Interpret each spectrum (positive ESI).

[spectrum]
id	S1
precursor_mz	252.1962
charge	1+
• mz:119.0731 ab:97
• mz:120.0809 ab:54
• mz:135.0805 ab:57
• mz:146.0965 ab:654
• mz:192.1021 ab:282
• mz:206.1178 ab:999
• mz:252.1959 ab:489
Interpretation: The ion is C15H26NO2+. A better scan would help confirm this. Some main peaks are unassigned, so the spectrum may be mixed. Elutes at 3.1 min.

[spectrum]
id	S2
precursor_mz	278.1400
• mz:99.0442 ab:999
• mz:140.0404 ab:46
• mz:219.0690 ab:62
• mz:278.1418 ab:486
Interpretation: Tentative composition C12H24NO4S+. Elutes at 3.2 min.
Assigned peaks: 278.1418: C12H24NO4S+ (precursor); 219.0690: C9H15O4S+ (loss of C3H9N); 99.0442: C5H7O2+

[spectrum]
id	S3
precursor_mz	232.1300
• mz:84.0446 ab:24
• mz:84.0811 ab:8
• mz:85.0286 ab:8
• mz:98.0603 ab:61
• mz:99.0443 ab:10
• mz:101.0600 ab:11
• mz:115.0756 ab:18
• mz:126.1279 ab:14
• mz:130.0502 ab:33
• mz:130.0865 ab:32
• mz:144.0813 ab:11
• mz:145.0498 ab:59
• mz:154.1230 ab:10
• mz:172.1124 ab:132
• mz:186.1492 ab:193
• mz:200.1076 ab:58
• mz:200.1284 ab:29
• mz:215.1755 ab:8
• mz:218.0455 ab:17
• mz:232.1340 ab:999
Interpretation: Small ions: 154.1230 C9H16NO+, 145.0498 C6H9O4+, 130.0865 C6H12NO2+, 130.0502 C5H8NO3+, 126.1279 C8H16N+, 115.0756 C6H11O2+, 101.0600 C5H9O2+, 99.0443 C5H7O2+, 98.0603 C5H8NO+, 84.0446 C4H6NO+. Elutes at 3.0 min.

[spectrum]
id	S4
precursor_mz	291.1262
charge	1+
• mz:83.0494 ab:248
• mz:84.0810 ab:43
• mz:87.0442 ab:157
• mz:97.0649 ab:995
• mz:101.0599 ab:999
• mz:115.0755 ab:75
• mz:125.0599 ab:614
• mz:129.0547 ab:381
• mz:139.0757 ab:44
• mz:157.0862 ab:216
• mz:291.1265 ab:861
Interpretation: Small ions: 157.0862 C8H13O3+, 129.0547 C6H9O3+, 125.0599 C7H9O2+, 115.0755 C6H11O2+, 101.0599 C5H9O2+, 97.0649 C6H9O+, 87.0442 C4H7O2+, 83.0494 C5H7O+. Tentative formulas, best first: C13H23O5S+ 0.21. Elutes at 2.9 min.

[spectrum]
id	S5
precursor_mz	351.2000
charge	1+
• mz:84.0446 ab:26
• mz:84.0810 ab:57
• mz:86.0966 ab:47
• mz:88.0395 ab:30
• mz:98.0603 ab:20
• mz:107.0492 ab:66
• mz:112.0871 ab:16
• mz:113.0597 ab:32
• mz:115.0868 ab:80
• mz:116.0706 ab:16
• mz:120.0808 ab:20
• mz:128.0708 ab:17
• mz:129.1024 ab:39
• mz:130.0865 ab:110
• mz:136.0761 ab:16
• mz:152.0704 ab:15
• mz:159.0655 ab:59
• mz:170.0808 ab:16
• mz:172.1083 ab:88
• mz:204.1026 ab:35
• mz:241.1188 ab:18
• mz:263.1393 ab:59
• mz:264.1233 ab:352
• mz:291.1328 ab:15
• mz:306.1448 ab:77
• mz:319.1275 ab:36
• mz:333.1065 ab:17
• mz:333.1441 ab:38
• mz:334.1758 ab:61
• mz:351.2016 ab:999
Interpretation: Small ions: 172.1083 C7H14N3O2+, 159.0655 C7H11O4+, 130.0865 C6H12NO2+, 129.1024 C6H13N2O+, 120.0808 C8H10N+, 115.0868 C5H11N2O+, 113.0597 C6H9O2+, 107.0492 C7H7O+, 98.0603 C5H8NO+, 88.0395 C3H6NO2+, 86.0966 C5H12N+, 84.0810 C5H10N+, 84.0446 C4H6NO+. Often a marker: 84.0810 (lysine or pipecolate immonium); isomers are possible. Tentative formulas, best first: C15H28N4NaO4+ 0.36. Elutes at 3.2 min.

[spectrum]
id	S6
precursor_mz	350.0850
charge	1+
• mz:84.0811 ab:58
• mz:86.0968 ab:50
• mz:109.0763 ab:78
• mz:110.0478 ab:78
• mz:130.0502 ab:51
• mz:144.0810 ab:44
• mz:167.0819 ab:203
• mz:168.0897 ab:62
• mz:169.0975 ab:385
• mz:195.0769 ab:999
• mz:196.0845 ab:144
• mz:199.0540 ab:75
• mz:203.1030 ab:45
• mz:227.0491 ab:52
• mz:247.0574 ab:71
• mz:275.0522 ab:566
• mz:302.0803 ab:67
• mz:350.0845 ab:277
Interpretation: Tentative composition C12H20N3O5S2+. Another ion of the same compound would help confirm this. Elutes at 3.0 min.
Assigned peaks: 350.0845: C12H20N3O5S2+ (precursor); 302.0803: C11H16N3O5S+ (loss of CH4S); 275.0522: C10H15N2O3S2+ (loss of C2H5NO2); 247.0574: C9H15N2O2S2+; 227.0491: C9H11N2O3S+; 203.1030: C8H15N2O4+; 199.0540: C8H11N2O2S+; 196.0845: C9H12N2O3+•; 195.0769: C9H11N2O3+; 169.0975: C8H13N2O2+; 167.0819: C8H11N2O2+; 144.0810: C10H10N+; 130.0502: C5H8NO3+; 109.0763: C6H9N2+; 86.0968: C5H12N+; 84.0811: C5H10N+

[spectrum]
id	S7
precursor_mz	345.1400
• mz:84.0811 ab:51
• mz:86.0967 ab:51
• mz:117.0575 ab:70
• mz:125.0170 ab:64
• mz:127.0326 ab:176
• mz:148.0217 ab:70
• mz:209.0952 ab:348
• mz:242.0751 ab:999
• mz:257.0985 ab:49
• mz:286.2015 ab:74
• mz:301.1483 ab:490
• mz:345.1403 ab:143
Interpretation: Tentative composition C17H21N4O2S+. Elutes at 3.1 min.
Assigned peaks: 345.1403: C17H21N4O2S+ (precursor); 301.1483: C16H21N4S+ (loss of CO2); 242.0751: C13H12N3S+; 209.0952: C13H11N3+•; 148.0217: C8H6NS+; 127.0326: C5H7N2S+; 125.0170: C5H5N2S+; 86.0967: C5H12N+; 84.0811: C5H10N+
Candidates for C17H21N4O2S [M]+, with the chance of each: C[N+](C)(C)C(Cc1cnc(Sc2c[nH]c3ccccc23)[nH]1)C(=O)O (in silico), p=0.15; not listed, p=0.85

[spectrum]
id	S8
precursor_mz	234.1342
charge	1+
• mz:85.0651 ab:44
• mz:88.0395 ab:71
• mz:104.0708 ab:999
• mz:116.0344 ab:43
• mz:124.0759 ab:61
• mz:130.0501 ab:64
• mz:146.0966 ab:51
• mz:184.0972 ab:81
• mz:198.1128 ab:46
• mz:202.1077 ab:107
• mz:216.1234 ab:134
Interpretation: [M+H]+ of C10H19NO5; best candidate, uncertain: Methyl pantothenate, COC(=O)CCNC(=O)C(O)C(C)(C)CO. Elutes at 3.1 min.
Assigned peaks: 216.1234: C10H18NO4+ (loss of H2O); 202.1077: C9H16NO4+ (loss of CH4O); 198.1128: C10H16NO3+ (loss of 2 H2O); 184.0972: C9H14NO3+ (loss of CH6O2); 130.0501: C5H8NO3+; 124.0759: C7H10NO+; 116.0344: C4H6NO3+; 104.0708: C4H10NO2+; 88.0395: C3H6NO2+; 85.0651: C5H9O+
Candidates for C10H19NO5 [M+H]+, with the chance of each: Methyl pantothenate, COC(=O)CCNC(=O)C(O)C(C)(C)CO, p=0.64; not listed, p=0.36

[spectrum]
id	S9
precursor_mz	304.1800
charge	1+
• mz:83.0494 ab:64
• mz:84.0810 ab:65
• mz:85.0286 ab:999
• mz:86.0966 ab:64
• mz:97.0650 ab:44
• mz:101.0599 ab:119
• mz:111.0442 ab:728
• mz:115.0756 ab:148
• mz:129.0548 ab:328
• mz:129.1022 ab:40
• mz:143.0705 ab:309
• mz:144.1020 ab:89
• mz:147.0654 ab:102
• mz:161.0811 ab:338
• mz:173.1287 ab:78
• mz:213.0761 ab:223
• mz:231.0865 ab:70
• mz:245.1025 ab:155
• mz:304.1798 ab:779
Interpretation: Small ions: 173.1287 C8H17N2O2+, 144.1020 C7H14NO2+, 115.0756 C6H11O2+, 111.0442 C6H7O2+, 101.0599 C5H9O2+, 86.0966 C5H12N+, 85.0286 C4H5O2+, 84.0810 C5H10N+, 83.0494 C5H7O+. Elutes at 3.1 min.

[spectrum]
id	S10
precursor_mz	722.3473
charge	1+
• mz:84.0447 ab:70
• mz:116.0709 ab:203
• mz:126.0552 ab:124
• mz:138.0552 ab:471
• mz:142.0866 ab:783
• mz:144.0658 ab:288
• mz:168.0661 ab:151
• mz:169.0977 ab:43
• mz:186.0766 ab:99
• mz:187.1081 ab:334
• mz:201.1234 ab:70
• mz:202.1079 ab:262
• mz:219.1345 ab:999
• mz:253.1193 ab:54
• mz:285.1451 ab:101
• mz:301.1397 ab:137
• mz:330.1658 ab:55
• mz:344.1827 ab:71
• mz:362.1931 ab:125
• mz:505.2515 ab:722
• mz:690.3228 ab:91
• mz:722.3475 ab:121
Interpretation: Small ions: 168.0661 C8H10NO3+, 144.0658 C6H10NO3+, 142.0866 C7H12NO2+, 138.0552 C7H8NO2+, 126.0552 C6H8NO2+, 116.0709 C5H10NO2+, 84.0447 C4H6NO+. Tentative formulas, best first: C33H53N3NaO13+ 0.23. Elutes at 3.1 min.

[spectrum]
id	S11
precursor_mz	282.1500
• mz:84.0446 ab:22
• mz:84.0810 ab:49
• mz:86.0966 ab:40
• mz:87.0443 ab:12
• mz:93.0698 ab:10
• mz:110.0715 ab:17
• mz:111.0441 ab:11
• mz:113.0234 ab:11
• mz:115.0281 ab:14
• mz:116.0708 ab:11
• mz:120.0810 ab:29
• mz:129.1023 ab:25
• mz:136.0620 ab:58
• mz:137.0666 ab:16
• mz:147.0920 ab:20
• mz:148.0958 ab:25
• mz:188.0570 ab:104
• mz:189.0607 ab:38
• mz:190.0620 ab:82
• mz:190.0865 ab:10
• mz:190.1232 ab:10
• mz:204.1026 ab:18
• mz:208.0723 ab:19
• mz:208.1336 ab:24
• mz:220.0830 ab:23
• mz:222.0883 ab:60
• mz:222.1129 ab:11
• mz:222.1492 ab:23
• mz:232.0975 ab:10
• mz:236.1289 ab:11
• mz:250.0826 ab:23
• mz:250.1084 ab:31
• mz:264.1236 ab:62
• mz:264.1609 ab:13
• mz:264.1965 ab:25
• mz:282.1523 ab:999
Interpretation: Precursor loses C6H6 to 204.1026. Small ions: 147.0920 C9H11N2+, 136.0620 C5H6N5+, 129.1023 C6H13N2O+, 120.0810 C8H10N+, 116.0708 C5H10NO2+, 111.0441 C6H7O2+, 110.0715 C5H8N3+, 93.0698 C7H9+, 87.0443 C4H7O2+, 86.0966 C5H12N+, 84.0810 C5H10N+, 84.0446 C4H6NO+. Often a marker: 136.0620 (protonated adenine), 120.0810 (phenylalanine immonium), 110.0715 (histidine immonium); isomers are possible. Elutes at 3.2 min.

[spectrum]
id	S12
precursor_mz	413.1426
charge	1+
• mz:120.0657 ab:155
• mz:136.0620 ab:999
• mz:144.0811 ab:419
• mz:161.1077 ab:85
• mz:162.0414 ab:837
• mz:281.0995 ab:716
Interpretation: Likely N6-Threonylcarbamoyladenosine, CC(O)C(NC(=O)Nc1ncnc2c1ncn2C1OC(CO)C(O)C1O)C(=O)O (C15H20N6O8, [M+H]+). Elutes at 3.0 min.
Assigned peaks: 281.0995: C10H13N6O4+ (*n1cnc2c(NC(=O)NC(C(=O)O)C(C)O)ncnc21); 162.0414: C6H4N5O+; 161.1077: C10H13N2+; 144.0811: C10H10N+; 136.0620: C5H6N5+ protonated adenine; 120.0657: C4H10NO3+ (*NC(C(=O)O)C(C)O)
Candidates for C15H20N6O8 [M+H]+, with the chance of each: N6-Threonylcarbamoyladenosine, CC(O)C(NC(=O)Nc1ncnc2c1ncn2C1OC(CO)C(O)C1O)C(=O)O, p=0.75; not listed, p=0.25

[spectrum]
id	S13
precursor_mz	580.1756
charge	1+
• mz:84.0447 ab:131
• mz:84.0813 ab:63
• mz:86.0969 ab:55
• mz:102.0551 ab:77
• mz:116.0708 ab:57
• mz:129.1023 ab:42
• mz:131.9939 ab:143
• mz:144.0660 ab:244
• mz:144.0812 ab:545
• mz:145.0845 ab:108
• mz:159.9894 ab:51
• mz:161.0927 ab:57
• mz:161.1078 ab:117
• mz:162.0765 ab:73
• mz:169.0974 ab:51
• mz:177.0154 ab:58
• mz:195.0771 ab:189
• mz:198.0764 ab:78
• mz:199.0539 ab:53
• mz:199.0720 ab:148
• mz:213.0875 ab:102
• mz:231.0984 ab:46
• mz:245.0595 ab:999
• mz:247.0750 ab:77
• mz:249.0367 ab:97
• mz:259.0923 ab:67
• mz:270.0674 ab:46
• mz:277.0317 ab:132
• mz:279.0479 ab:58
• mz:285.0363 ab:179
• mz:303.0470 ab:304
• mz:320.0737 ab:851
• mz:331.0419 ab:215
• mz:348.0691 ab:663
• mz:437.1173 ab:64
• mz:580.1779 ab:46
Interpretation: Small ions: 169.0974 C8H13N2O2+, 162.0765 C6H12NO4+, 161.1078 C10H13N2+, 161.0927 C6H13N2O3+, 144.0812 C10H10N+, 144.0660 C6H10NO3+, 116.0708 C5H10NO2+, 102.0551 C4H8NO2+, 86.0969 C5H12N+, 84.0813 C5H10N+, 84.0447 C4H6NO+. Tentative formulas, best first: C29H30N3O8S+ 0.36. Elutes at 3.0 min.

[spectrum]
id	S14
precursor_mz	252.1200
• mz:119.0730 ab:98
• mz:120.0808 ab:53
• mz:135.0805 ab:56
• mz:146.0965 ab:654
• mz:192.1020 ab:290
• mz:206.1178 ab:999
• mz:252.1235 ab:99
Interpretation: No annotation. Elutes at 3.1 min.

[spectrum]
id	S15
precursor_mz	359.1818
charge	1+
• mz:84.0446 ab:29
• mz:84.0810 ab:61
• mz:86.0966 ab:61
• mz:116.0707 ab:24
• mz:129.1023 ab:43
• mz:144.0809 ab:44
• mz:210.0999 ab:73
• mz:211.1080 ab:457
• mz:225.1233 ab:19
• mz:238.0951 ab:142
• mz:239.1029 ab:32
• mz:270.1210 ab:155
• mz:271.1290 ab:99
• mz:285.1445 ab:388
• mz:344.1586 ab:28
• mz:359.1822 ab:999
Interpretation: Ion C16H27N2O7+, likely [M+H]+ of C16H26N2O7; structure open. Class: Carboxylic acids and derivatives. Elutes at 2.9 min.
Assigned peaks: 359.1822: C16H27N2O7+ (precursor); 285.1445: C13H21N2O5+ (loss of C3H6O2); 271.1290: C12H19N2O5+ (loss of C4H8O2); 270.1210: C12H18N2O5+•; 239.1029: C11H15N2O4+; 238.0951: C11H14N2O4+•; 225.1233: C11H17N2O3+; 211.1080: C10H15N2O3+; 210.0999: C10H14N2O3+•; 144.0809: C10H10N+; 129.1023: C6H13N2O+; 116.0707: C5H10NO2+; 86.0966: C5H12N+; 84.0810: C5H10N+; 84.0446: C4H6NO+

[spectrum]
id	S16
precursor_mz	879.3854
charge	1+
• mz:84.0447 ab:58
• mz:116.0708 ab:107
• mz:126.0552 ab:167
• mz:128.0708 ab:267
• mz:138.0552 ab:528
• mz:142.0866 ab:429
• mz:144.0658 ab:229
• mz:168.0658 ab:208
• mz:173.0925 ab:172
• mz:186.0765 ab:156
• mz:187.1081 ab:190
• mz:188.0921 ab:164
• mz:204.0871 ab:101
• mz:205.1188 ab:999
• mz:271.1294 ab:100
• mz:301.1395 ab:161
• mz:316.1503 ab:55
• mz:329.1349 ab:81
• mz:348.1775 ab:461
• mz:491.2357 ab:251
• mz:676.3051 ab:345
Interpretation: Precursor loses C8H13NO5 to 676.3051. Small ions: 173.0925 C7H13N2O3+, 168.0658 C8H10NO3+, 144.0658 C6H10NO3+, 142.0866 C7H12NO2+, 138.0552 C7H8NO2+, 128.0708 C6H10NO2+, 126.0552 C6H8NO2+, 116.0708 C5H10NO2+, 84.0447 C4H6NO+. Elutes at 3.1 min.

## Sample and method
Source given for the study: environmental samples
Instrument: Q Exactive
Preparation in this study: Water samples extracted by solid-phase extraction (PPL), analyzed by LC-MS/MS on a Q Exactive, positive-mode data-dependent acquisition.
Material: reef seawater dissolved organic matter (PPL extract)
Extract: solid-phase extraction (PPL)
Setting: coral reef, Moorea
Data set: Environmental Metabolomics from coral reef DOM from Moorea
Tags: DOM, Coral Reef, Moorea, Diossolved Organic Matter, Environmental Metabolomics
